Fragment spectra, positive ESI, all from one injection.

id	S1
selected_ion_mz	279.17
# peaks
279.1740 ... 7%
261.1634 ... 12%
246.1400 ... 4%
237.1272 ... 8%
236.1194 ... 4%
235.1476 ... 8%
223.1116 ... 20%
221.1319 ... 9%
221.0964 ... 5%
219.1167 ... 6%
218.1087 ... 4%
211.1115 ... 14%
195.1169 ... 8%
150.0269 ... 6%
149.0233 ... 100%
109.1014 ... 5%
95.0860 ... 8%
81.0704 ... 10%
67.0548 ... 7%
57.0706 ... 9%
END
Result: Fragments with one fitting formula: 109.1014 C8H13+, 95.0860 C7H11+, 81.0704 C6H9+, 67.0548 C5H7+. No formula scored well. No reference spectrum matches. RT = 6.1 min

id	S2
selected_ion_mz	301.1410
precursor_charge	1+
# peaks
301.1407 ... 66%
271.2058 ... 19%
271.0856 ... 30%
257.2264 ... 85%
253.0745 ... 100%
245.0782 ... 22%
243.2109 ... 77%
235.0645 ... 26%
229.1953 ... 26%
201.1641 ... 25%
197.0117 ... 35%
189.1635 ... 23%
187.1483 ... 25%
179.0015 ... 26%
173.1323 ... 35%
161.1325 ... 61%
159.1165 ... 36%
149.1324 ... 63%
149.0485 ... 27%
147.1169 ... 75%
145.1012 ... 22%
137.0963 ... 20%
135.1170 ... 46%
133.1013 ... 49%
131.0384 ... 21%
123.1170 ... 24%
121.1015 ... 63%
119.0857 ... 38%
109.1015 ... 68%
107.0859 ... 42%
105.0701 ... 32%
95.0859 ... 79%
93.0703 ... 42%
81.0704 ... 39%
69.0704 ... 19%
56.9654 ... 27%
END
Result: Fragments with one fitting formula: 161.1325 C12H17+, 149.1324 C11H17+, 147.1169 C11H15+, 109.1015 C8H13+, 95.0859 C7H11+. No formula scored well. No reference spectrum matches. RT = 6.0 min

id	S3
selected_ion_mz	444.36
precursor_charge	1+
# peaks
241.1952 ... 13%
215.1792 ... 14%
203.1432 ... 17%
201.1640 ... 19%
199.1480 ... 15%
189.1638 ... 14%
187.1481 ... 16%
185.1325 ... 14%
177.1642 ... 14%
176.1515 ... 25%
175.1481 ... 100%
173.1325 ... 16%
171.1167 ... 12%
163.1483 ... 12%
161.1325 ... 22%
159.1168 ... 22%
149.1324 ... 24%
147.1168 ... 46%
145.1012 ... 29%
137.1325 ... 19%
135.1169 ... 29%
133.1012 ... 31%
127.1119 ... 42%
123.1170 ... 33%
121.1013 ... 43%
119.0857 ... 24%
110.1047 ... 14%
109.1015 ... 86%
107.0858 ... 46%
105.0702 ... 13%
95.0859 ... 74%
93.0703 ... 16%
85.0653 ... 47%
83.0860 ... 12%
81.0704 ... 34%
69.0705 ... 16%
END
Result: Fragments with one fitting formula: 147.1168 C11H15+, 109.1015 C8H13+, 107.0858 C8H11+, 95.0859 C7H11+, 85.0653 C5H9O+. No formula scored well. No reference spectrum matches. RT = 5.9 min

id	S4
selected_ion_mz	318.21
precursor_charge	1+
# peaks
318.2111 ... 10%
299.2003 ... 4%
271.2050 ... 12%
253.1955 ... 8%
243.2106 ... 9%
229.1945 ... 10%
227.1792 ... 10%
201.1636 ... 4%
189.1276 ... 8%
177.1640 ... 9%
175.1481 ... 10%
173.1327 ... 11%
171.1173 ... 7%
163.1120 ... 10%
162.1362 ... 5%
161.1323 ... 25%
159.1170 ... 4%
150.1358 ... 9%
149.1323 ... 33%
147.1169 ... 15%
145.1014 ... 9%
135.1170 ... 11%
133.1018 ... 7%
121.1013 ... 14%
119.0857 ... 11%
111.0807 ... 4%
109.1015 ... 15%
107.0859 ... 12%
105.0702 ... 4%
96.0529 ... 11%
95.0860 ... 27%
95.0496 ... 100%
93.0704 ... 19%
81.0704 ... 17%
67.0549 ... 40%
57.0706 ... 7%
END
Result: Fragments with one fitting formula: 95.0860 C7H11+, 95.0496 C6H7O+, 93.0704 C7H9+, 81.0704 C6H9+, 67.0549 C5H7+. No formula scored well. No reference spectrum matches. RT = 6.0 min

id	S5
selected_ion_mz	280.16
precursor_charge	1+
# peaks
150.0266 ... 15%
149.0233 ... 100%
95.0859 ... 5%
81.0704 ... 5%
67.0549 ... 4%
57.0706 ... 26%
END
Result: Fragments with one fitting formula: 81.0704 C6H9+. No formula scored well. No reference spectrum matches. RT = 6.0 min

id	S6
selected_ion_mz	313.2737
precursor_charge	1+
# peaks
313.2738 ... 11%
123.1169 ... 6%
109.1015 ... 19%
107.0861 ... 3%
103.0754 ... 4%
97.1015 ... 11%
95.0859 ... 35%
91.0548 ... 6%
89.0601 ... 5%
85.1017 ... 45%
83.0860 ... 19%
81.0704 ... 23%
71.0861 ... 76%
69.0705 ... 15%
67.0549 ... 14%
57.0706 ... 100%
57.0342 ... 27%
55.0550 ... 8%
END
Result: Fragments with one fitting formula: 95.0859 C7H11+, 85.1017 C6H13+, 83.0860 C6H11+, 81.0704 C6H9+, 71.0861 C5H11+. No formula scored well. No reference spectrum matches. RT = 6.0 min

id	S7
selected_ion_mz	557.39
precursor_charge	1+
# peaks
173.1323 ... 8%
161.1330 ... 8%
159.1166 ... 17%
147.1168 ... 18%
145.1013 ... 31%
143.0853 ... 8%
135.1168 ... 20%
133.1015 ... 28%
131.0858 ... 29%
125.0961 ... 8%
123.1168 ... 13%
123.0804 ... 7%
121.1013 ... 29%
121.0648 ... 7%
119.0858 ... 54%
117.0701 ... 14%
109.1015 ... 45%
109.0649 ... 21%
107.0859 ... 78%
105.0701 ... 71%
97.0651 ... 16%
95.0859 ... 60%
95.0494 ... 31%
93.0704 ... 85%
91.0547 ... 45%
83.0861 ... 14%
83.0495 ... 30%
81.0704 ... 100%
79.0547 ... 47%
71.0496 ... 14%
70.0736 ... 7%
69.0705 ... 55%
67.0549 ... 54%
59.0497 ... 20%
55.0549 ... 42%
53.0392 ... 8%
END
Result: Ion formula probably C30H54NO8+. What was isolated is the M+1 isotope of that ion. RT = 5.9 min

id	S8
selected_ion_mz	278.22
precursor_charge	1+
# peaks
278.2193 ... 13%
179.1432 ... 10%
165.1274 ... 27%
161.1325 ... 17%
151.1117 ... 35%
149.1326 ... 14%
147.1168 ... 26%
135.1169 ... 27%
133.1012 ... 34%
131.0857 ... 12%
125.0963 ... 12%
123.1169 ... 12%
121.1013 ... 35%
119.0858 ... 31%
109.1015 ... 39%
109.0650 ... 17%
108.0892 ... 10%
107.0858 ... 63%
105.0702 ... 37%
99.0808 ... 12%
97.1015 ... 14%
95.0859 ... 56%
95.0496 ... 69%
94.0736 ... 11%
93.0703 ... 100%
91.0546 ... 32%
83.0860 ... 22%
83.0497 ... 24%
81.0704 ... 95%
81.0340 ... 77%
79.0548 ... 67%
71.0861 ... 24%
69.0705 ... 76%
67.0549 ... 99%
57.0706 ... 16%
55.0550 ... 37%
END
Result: Ion formula probably C18H29O2+. What was isolated is the M+1 isotope of that ion. RT = 6.0 min

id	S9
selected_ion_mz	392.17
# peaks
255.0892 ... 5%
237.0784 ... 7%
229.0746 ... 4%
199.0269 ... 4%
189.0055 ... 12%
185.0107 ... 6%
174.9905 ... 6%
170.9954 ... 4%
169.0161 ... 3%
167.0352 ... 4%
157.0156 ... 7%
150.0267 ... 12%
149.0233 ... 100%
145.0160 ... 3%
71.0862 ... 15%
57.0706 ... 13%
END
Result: Likely metal adduct ion. RT = 5.8 min

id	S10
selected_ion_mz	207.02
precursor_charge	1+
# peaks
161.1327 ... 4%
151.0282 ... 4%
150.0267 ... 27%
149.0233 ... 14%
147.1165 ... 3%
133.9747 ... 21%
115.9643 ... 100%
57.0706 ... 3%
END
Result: Likely inorganic or metal-containing ion. A better scan would help confirm this. RT = 6.1 min

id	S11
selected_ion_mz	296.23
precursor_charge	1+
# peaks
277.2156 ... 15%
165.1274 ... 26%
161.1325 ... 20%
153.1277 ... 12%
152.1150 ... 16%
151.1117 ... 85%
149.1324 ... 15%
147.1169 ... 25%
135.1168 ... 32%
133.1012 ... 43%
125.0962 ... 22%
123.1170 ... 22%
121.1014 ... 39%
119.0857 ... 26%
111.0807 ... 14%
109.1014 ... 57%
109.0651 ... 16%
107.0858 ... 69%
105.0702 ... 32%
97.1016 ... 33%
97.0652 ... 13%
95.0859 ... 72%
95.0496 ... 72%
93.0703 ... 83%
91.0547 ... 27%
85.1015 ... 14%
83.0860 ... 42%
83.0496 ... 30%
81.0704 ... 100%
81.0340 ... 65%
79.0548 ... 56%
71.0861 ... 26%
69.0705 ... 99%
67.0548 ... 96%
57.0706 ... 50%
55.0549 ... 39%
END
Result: Ion formula C18H31O3+; adduct and structure open. What was isolated is the M+1 isotope of that ion. RT = 5.9 min

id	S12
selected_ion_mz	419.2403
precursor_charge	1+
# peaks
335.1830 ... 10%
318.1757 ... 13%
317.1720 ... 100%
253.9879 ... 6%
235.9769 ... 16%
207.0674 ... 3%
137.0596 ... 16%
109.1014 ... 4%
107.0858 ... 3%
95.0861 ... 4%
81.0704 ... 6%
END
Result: Fragments with one fitting formula: 81.0704 C6H9+. No formula scored well. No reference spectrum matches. RT = 6.0 min

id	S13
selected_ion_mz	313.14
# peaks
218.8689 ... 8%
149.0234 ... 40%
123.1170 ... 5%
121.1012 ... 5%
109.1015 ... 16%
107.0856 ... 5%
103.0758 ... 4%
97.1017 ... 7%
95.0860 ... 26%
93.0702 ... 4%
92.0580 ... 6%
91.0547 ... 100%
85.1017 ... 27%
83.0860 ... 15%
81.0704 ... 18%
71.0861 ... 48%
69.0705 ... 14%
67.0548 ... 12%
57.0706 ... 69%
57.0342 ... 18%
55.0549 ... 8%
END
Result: Fragments with one fitting formula: 95.0860 C7H11+, 91.0547 C7H7+, 85.1017 C6H13+, 81.0704 C6H9+, 71.0861 C5H11+. Possible markers: 91.0547 (benzyl or tropylium). No formula scored well. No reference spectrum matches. RT = 6.0 min

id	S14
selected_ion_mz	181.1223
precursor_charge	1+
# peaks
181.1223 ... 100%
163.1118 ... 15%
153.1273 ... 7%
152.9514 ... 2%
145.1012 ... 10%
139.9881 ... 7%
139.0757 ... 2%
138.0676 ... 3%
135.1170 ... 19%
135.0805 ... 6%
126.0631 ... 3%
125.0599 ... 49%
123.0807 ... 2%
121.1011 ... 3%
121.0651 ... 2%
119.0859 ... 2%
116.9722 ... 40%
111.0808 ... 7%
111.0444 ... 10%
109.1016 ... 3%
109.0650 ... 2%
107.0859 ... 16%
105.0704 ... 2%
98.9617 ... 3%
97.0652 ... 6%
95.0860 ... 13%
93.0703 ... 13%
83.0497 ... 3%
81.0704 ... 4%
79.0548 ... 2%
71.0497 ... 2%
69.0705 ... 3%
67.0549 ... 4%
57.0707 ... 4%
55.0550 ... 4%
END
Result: Fragments with one fitting formula: 163.1118 C11H15O+, 135.1170 C10H15+, 125.0599 C7H9O2+, 107.0859 C8H11+, 95.0860 C7H11+. No formula scored well. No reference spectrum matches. RT = 6.1 min

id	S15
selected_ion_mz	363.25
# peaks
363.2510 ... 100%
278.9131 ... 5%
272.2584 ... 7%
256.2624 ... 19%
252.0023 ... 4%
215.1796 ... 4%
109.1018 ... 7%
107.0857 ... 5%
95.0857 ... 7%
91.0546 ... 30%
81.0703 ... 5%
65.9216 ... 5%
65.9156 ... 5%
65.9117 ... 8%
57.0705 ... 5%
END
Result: Fragments with one fitting formula: 109.1018 C8H13+, 107.0857 C8H11+, 95.0857 C7H11+, 91.0546 C7H7+, 81.0703 C6H9+. Possible markers: 91.0546 (benzyl or tropylium). No formula scored well. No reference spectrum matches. RT = 5.9 min

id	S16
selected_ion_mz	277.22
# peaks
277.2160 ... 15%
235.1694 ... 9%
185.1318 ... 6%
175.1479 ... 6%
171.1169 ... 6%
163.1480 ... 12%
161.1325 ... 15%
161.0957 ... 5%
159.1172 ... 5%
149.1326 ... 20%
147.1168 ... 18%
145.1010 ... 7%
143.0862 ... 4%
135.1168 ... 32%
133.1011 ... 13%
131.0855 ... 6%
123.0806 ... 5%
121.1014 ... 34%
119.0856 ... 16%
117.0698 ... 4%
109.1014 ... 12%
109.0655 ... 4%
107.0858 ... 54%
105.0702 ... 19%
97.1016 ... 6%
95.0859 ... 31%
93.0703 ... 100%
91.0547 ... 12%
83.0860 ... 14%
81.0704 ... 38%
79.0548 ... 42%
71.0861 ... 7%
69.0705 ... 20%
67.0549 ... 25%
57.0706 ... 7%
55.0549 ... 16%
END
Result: Fragments with one fitting formula: 71.0861 C5H11+, 69.0705 C5H9+, 67.0549 C5H7+. No formula scored well. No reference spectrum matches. RT = 6.1 min

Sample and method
Species: Euphorbiaceae
MS platform: Q-Exactive Plus
Preparation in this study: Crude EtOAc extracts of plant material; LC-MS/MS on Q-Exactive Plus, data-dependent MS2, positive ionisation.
Extract: ethyl acetate
Setting: New Caledonia
Material: plant crude extract
Method: Q-Exactive Plus, ddMS2, positive mode
Study: New Caledonian Euphorbiaceae part2
MassIVE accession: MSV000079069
